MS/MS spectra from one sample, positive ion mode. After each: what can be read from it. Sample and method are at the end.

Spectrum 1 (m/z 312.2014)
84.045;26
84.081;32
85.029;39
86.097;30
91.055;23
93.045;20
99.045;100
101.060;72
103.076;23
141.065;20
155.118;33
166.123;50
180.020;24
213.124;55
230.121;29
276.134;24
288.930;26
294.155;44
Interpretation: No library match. Formula: undetermined. Fragments with one fitting formula: 166.123 C10H16NO+, 155.118 C8H15N2O+, 103.076 C5H11O2+, 101.060 C5H9O2+, 99.045 C5H7O2+, 93.045 C5H5N2+, 91.055 C7H7+, 86.097 C5H12N+, 85.029 C4H5O2+, 84.081 C5H10N+, 84.045 C4H6NO+. It comes off at 1.5 min.

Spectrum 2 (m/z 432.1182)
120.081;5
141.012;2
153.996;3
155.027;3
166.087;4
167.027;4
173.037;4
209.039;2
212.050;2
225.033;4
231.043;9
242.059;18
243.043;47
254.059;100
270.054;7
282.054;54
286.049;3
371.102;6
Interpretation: Likely iron adduct ion: FeC16H28N2O8+. It comes off at 1.5 min.

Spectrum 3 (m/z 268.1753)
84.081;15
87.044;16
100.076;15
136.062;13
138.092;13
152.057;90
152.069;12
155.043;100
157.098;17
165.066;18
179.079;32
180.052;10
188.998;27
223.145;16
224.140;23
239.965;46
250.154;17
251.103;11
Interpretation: Ion formula probably C11H26NO6+. The call may need more than this one scan. It comes off at 1.7 min.

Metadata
Source given for the study: environmental samples
MS platform: Q Exactive
Study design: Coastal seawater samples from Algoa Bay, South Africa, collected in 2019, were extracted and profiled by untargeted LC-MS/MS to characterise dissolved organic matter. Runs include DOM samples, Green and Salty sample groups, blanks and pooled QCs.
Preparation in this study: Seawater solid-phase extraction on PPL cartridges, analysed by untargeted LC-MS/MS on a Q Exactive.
Extract: PPL solid-phase extraction
Material: coastal sea water DOM
Project: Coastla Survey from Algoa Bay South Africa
